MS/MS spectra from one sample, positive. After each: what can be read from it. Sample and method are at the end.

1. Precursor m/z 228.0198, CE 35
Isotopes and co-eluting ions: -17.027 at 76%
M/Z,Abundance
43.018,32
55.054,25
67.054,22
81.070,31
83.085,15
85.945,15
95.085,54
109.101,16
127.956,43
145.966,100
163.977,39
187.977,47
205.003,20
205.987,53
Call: Reads as inorganic or metal-containing ion. A better scan would help confirm this. Elutes at 8.8 min.

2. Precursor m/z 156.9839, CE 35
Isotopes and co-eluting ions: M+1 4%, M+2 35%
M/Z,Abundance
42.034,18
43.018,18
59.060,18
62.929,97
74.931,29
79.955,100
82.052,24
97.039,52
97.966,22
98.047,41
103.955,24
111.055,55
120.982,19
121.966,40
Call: Reads as inorganic or metal-containing ion. A better scan would help confirm this. Elutes at 8.8 min.

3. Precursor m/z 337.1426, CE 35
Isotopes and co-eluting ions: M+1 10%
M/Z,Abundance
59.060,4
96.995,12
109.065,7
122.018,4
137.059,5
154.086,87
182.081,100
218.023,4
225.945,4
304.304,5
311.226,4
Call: Best ion formula, uncertain: C13H25N2O6S+. Elutes at 8.8 min.
Fragment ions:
  59.060: C2H7N2+
  96.995: CH5O3S+
  109.065: C7H9O+
  137.059: C8H9O2+
  154.086: C8H12NO2+
  182.081: C9H12NO3+

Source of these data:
Species: Homo sapiens
Instrument: Thermo Orbitrap Fusion Lumos Tribrid
Method: HILIC positive mode
Treatment: untreated control
Material: CAR-T cells
Health: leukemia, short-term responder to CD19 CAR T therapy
This injection: outcome: Short term responders
Study: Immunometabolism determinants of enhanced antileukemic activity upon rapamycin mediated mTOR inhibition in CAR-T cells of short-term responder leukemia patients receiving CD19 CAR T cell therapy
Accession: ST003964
